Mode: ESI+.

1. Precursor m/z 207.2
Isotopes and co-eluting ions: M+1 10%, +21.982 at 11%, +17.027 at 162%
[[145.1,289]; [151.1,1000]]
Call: Ion formula probably C10H23O4+. A better scan would help confirm this. Eluted at 25.1 min. CE 35.

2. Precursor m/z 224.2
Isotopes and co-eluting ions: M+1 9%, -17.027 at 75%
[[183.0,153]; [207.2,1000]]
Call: Ion formula probably C10H26NO4+. This ion alone may not settle the call. Eluted at 25.1 min. CE 35.

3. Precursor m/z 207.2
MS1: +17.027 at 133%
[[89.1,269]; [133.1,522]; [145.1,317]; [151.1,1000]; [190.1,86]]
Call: Ion formula probably C10H23O4+. A better scan would help confirm this. Eluted at 25.2 min. CE 35.

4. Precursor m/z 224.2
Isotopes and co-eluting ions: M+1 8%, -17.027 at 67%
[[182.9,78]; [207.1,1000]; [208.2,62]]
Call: Ion formula probably C10H26NO4+. This ion alone may not settle the call. Eluted at 25.2 min. CE 35.

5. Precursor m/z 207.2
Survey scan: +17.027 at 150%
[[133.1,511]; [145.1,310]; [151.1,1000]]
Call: Ion formula probably C10H23O4+. A better scan would help confirm this. Eluted at 25.2 min. CE 35.

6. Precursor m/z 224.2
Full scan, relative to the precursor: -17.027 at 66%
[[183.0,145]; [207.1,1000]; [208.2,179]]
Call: Ion formula probably C10H26NO4+. This ion alone may not settle the call. Eluted at 25.2 min. CE 35.

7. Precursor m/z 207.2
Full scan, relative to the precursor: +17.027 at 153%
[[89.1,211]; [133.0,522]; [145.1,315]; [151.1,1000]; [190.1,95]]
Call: Ion formula probably C10H23O4+. A better scan would help confirm this. Eluted at 25.2 min. CE 35.

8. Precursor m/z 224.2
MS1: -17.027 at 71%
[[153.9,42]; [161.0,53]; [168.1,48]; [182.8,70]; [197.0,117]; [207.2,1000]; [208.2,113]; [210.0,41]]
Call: Likely siloxane background ion. A better scan would help confirm this. Eluted at 25.4 min. CE 35.

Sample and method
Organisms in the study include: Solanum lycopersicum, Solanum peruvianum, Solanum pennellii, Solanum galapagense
Instrument: LTQ-FT (Thermo Fisher Scientific)
Sample: organism: Solanum peruvianum; tissue: fruit; cultivar: LA0372
Dataset: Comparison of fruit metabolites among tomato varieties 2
